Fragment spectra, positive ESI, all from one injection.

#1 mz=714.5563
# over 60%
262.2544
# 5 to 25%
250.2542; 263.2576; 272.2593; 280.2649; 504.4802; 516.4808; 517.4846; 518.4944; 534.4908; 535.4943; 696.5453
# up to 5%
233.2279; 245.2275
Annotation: Tentatively the lipid HexCer 34:2;O3 (C40H75NO9, [M+H]+). Confidence 0.53. Retention time: 596 s.

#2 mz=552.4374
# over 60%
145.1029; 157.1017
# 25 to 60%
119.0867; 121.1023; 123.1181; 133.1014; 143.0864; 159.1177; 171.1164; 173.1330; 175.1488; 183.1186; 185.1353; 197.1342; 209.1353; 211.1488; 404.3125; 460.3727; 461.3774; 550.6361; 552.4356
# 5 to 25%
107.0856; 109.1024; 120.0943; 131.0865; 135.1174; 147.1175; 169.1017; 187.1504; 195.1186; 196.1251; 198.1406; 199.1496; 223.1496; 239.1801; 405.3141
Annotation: By mass alone: 173.1330 C13H17+, 159.1177 C12H15+, 157.1017 C12H13+, 143.0864 C11H11+, 133.1014 C10H13+. Retention time: 668 s.

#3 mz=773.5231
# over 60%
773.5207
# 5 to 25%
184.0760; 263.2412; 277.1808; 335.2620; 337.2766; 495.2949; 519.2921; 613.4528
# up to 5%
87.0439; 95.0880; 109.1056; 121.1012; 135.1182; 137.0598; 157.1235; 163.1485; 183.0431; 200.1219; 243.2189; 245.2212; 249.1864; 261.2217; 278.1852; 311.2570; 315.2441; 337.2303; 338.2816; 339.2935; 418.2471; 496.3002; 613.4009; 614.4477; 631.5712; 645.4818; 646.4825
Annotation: By mass alone: 163.1485 C12H19+, 121.1012 C9H13+, 87.0439 C4H7O2+. Retention time: 627 s.

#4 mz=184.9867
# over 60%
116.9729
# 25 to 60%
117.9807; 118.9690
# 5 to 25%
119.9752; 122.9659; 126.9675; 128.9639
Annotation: Likely inorganic or metal-containing ion. Confidence 0.80. Retention time: 695 s.

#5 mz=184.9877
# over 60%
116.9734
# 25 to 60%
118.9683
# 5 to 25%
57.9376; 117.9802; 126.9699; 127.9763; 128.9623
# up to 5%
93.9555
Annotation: Likely inorganic or metal-containing ion. Confidence 0.80. Retention time: 715 s.

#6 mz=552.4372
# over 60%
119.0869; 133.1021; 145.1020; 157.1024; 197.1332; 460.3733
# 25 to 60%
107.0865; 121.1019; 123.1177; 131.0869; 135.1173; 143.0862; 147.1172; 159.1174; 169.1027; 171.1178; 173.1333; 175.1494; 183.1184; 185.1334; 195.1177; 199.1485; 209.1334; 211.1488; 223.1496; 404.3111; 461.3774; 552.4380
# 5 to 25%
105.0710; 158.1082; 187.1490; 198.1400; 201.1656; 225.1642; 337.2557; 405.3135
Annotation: By mass alone: 171.1178 C13H15+, 159.1174 C12H15+, 147.1172 C11H15+, 145.1020 C11H13+, 133.1021 C10H13+. Retention time: 670 s.

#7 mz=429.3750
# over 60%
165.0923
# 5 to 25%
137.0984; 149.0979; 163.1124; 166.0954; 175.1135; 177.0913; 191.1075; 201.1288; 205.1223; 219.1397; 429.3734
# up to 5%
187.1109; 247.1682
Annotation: Best ion formula, uncertain: C29H49O2+. This scan alone may not settle the call. Confidence 0.75. Retention time: 638 s.
Candidates for C29H48O2 [M+H]+, with the chance of each: Cc1c(C)c2c(c(C)c1O)CCC(C)(C=CCC(C)CCCC(C)CCCC(C)C)O2, p=0.16; none of these, p=0.84

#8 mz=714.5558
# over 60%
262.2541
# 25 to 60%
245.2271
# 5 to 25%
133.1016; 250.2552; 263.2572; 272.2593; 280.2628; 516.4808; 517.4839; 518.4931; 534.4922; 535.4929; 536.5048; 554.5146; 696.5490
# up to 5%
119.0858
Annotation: Tentatively the lipid HexCer 34:2;O3 (C40H75NO9, [M+H]+). Confidence 0.52. Retention time: 594 s.

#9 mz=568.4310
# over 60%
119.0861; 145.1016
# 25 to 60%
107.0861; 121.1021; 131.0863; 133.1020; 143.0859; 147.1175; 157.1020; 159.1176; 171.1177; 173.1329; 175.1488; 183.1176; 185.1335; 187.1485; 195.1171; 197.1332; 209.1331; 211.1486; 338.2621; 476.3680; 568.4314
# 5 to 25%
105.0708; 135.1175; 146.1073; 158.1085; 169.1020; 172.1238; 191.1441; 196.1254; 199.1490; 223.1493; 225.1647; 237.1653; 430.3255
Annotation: By mass alone: 159.1176 C12H15+, 157.1020 C12H13+, 145.1016 C11H13+, 133.1020 C10H13+, 119.0861 C9H11+. Retention time: 581 s.

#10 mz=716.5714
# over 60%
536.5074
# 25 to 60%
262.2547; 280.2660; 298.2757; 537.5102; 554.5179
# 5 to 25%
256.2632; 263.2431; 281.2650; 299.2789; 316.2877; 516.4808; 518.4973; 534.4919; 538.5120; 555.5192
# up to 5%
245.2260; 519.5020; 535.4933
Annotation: The ion is C40H78NO9+. Retention time: 593 s.

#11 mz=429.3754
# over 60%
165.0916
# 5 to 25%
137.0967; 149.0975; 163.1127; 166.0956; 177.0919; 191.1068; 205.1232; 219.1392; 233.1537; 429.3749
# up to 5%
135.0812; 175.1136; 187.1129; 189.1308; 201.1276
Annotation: Ion C29H49O2+, likely [M+H]+ of C29H48O2; structure open. Likely class: Prenol lipids. Confidence 0.72. Retention time: 640 s.
Candidates for C29H48O2 [M+H]+, with the chance of each: C=C(C)CCCC(C)CCCC(C)CCCC1(C)CCc2c(C)c(O)c(C)c(C)c2O1, p=0.30; C=C(C)C(CCC(C)CCCC(C)C)CCC1(C)CCc2c(C)c(O)c(C)c(C)c2O1, p=0.03; none of these, p=0.67

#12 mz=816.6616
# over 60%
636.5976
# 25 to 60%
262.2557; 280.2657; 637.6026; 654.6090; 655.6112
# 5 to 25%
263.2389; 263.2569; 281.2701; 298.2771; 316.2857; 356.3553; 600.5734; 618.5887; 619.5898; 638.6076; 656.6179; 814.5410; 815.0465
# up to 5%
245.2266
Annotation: Mass differences fit C6H10O5 to 654.6090, C6H12O6 to 636.5976. Retention time: 683 s.

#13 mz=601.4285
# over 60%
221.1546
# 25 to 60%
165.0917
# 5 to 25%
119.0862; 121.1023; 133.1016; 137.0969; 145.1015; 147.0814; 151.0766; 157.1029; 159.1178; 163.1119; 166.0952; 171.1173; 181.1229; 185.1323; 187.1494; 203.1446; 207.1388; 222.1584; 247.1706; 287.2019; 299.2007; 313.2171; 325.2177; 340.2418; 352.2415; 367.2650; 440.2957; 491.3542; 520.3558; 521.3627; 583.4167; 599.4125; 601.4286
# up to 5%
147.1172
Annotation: Best ion formula, uncertain: C40H57O4+. Confidence 0.79. Retention time: 547 s.

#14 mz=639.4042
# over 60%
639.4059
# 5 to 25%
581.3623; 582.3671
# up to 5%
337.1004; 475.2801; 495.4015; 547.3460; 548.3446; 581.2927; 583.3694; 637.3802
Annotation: Best ion formula, uncertain: C40H56NaO5+. This ion alone may not settle the call. Confidence 0.55. Retention time: 516 s.

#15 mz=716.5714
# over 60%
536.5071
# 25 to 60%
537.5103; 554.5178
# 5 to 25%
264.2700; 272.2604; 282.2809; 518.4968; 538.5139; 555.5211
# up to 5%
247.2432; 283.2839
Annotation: The ion is C40H78NO9+. Retention time: 607 s.

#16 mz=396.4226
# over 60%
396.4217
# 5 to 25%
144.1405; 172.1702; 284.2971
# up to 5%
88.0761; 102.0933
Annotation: By mass alone: 172.1702 C10H22NO+, 88.0761 C4H10NO+. Retention time: 653 s.

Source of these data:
Source given for the study: food metagenome
MS platform: maXis
Preparation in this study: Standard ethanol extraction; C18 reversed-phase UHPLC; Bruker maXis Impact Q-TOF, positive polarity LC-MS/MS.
Study design: Untargeted metabolomics survey of many fruits, vegetables and herbs as part of the Global FoodOmics project. Each food item is extracted with ethanol and profiled by LC-MS/MS, with solvent blanks between samples.
Sample: material: mini orange bell pepper; extract: ethanol; method: C18 RP-UHPLC, positive mode LC-MS/MS, Bruker maXis Impact
Project: GFOP - Food - Plate2 fruit vegetable
Keywords: Global FoodOmics, GFOP, Food, fruit, vegetable, microbiome
Repository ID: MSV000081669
